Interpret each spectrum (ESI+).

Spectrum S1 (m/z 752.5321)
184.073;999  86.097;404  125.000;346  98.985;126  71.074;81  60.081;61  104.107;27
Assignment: By mass alone: 86.097 C5H12N+, 60.081 C3H10N+. Candidate ion formulas, none certain: C39H80NO8P2+ (100% of fragment height). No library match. Eluted at 14.2 min.

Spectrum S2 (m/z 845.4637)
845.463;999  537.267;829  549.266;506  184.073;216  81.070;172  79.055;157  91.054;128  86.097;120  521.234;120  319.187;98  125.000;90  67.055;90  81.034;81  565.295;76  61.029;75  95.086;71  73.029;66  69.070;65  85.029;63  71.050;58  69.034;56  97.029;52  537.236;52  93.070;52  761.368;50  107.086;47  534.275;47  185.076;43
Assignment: By mass alone: 107.086 C8H11+, 97.029 C5H5O2+, 95.086 C7H11+, 93.070 C7H9+, 91.054 C7H7+, 86.097 C5H12N+, 85.029 C4H5O2+, 81.070 C6H9+, 81.034 C5H5O+, 79.055 C6H7+, 73.029 C3H5O2+, 71.050 C4H7O+, 69.070 C5H9+, 69.034 C4H5O+, 67.055 C5H7+, 61.029 C2H5O2+. Possible markers: 91.054 (benzyl or tropylium). No formula scored well. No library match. Eluted at 14.9 min.

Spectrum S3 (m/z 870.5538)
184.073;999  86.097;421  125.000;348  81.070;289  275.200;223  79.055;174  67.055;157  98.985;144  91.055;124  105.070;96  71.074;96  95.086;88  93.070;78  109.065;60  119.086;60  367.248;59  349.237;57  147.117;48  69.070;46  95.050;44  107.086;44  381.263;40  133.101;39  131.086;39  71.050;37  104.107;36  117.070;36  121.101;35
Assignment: By mass alone: 119.086 C9H11+, 109.065 C7H9O+, 105.070 C8H9+, 95.086 C7H11+, 93.070 C7H9+, 91.055 C7H7+, 86.097 C5H12N+, 81.070 C6H9+, 79.055 C6H7+, 67.055 C5H7+. No formula scored well. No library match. Eluted at 15.5 min.

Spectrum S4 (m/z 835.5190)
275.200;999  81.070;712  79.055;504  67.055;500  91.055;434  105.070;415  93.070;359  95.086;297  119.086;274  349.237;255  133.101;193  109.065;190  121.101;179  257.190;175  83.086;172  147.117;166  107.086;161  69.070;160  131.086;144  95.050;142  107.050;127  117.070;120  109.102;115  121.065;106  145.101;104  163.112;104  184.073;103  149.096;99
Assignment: By mass alone: 147.117 C11H15+, 145.101 C11H13+, 133.101 C10H13+, 131.086 C10H11+, 121.101 C9H13+, 121.065 C8H9O+, 119.086 C9H11+, 117.070 C9H9+, 109.102 C8H13+, 109.065 C7H9O+, 107.086 C8H11+, 107.050 C7H7O+, 105.070 C8H9+, 95.086 C7H11+, 95.050 C6H7O+, 93.070 C7H9+, 91.055 C7H7+, 83.086 C6H11+, 81.070 C6H9+, 79.055 C6H7+, 69.070 C5H9+, 67.055 C5H7+. Possible markers: 91.055 (benzyl or tropylium). No formula scored well. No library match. Eluted at 14.7 min.

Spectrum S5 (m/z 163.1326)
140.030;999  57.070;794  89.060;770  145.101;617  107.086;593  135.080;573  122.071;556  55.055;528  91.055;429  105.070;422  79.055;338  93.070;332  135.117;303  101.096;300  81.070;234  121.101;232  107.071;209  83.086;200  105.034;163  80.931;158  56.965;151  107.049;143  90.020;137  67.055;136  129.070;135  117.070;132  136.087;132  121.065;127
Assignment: Likely formula C8H18O3 ([M+H]+, ion C8H19O3+). Eluted at 13.4 min.

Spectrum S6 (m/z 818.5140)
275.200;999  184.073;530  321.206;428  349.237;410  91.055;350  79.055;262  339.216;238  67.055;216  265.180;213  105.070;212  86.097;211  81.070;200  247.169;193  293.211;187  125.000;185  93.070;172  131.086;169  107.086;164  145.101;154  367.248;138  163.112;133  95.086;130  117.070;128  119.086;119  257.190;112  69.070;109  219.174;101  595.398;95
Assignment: By mass alone: 145.101 C11H13+, 131.086 C10H11+, 119.086 C9H11+, 117.070 C9H9+, 107.086 C8H11+, 105.070 C8H9+, 95.086 C7H11+, 93.070 C7H9+, 91.055 C7H7+, 86.097 C5H12N+, 81.070 C6H9+, 79.055 C6H7+, 69.070 C5H9+, 67.055 C5H7+. Possible markers: 91.055 (benzyl or tropylium). No formula scored well. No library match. Eluted at 14.4 min.

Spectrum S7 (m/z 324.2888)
81.070;999(C6H9+)  67.055;630(C5H7+)  95.086;530(C7H11+)  307.262;357  57.071;316(C4H9+)  79.055;286(C6H7+)  141.127;258(C9H17O+)  69.071;225(C5H9+)  71.086;221(C5H11+)  93.037;221  109.102;205(C8H13+)  93.070;205(C7H9+)  55.055;200(C4H7+)  123.117;199(C9H15+)  55.019;186(C3H3O+)  83.086;174(C6H11+)  133.101;139(C10H13+)  107.086;122(C8H11+)  289.252;113  135.117;113(C10H15+)  75.027;93  137.133;86(C10H17+)  91.055;78(C7H7+)  167.143;73(C11H19O+)  94.037;73  311.265;70  105.070;69(C8H9+)  186.930;66
Assignment: Likely formula C20H34O2 ([M+NH4]+, ion C20H38NO2+). Eluted at 15.6 min.

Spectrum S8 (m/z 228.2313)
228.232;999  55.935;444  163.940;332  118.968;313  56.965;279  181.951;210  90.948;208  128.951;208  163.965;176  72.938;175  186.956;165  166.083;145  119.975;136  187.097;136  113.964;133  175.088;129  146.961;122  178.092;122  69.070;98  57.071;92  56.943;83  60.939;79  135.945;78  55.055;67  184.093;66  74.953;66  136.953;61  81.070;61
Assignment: Best ion formula, uncertain: C14H30NO+. The call may need more than this one scan. Much of the strong signal is not assigned to this ion. Eluted at 13.2 min.

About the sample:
Source: Arabidopsis thaliana
MS platform: Q Exactive
Study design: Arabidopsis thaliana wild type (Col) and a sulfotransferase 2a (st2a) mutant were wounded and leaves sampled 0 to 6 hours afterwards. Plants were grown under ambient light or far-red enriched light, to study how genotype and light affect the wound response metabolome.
Material: leaves
Genotype: wild type (Col)
Method: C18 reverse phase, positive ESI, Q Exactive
Extract: methanol-water (1:1)
Treatment: wounding
Time: 0 h after wounding
Setting: far-red enriched light
Dataset: Athaliana WT mutant 0-6h positive mode
